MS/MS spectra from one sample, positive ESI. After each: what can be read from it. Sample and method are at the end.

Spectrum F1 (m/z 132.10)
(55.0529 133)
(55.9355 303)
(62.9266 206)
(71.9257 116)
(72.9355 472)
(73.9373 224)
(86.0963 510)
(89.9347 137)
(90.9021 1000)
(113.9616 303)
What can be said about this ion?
Unassigned. RT = 350 s

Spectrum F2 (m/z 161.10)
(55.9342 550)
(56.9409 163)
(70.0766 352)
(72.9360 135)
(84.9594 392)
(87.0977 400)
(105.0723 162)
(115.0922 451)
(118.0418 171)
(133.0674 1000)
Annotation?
Reads as inorganic or metal-containing ion. This scan alone may not settle the call. RT = 351 s

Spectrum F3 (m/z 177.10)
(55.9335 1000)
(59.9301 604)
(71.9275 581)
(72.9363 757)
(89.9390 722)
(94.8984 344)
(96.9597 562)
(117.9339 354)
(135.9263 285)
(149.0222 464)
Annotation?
Reads as inorganic or metal-containing ion. RT = 351 s

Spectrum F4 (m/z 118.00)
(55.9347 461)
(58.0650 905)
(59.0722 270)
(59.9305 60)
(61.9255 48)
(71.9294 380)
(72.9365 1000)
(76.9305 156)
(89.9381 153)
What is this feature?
Reads as inorganic or metal-containing ion. RT = 351 s

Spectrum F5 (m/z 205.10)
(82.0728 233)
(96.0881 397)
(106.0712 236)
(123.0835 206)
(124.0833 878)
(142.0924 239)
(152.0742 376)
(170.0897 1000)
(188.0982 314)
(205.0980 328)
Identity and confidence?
No confident match or formula. RT = 351 s

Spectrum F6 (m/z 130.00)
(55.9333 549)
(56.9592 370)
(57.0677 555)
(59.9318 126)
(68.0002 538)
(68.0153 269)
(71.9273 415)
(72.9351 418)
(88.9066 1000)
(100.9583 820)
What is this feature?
Reads as inorganic or metal-containing ion. This scan alone may not settle the call. RT = 351 s

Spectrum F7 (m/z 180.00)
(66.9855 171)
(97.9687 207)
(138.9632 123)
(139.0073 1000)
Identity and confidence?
Reads as inorganic or metal-containing ion. This scan alone may not settle the call. RT = 351 s

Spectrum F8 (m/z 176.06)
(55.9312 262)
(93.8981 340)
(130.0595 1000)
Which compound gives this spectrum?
Reads as inorganic or metal-containing ion. This scan alone may not settle the call. RT = 352 s

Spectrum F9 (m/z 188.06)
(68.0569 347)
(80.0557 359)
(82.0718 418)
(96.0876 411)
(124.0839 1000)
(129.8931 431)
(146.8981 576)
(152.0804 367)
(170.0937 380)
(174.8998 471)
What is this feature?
Reads as inorganic or metal-containing ion. This scan alone may not settle the call. RT = 352 s

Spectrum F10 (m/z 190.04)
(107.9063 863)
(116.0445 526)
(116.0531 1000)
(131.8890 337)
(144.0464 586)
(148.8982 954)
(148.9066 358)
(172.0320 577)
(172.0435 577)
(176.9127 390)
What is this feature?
Reads as inorganic or metal-containing ion. This scan alone may not settle the call. RT = 352 s

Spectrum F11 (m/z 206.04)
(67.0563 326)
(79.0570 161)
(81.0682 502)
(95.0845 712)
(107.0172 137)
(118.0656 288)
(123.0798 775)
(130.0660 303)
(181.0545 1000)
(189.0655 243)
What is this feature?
Reads as siloxane background ion. This scan alone may not settle the call. RT = 352 s

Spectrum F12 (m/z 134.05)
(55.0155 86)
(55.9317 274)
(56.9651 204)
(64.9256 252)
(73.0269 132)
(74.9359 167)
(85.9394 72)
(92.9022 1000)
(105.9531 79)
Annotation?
Reads as inorganic or metal-containing ion. RT = 352 s

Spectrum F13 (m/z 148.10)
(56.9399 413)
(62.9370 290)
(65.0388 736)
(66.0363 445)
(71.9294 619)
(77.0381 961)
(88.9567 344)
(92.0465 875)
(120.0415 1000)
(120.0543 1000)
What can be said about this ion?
Reads as inorganic or metal-containing ion. This scan alone may not settle the call. RT = 352 s

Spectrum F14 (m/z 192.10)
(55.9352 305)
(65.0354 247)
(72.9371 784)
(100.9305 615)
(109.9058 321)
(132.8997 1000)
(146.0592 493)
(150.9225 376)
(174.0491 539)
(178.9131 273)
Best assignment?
Reads as inorganic or metal-containing ion. This scan alone may not settle the call. RT = 353 s

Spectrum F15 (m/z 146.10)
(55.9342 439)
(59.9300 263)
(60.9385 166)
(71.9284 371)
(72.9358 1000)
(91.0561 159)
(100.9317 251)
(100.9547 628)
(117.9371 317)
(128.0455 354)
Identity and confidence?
Reads as inorganic or metal-containing ion. This scan alone may not settle the call. RT = 353 s

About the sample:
Sample origin: Mus musculus
Acquired on: ABI Sciex 5600 TripleTOF
This injection: genotype: wild type; material: serum; treatment: PCB126; chromatography: Reversed phase; ACQUITY UPLC BEH C18 (100 x 2.1mm,1.7um)
Project: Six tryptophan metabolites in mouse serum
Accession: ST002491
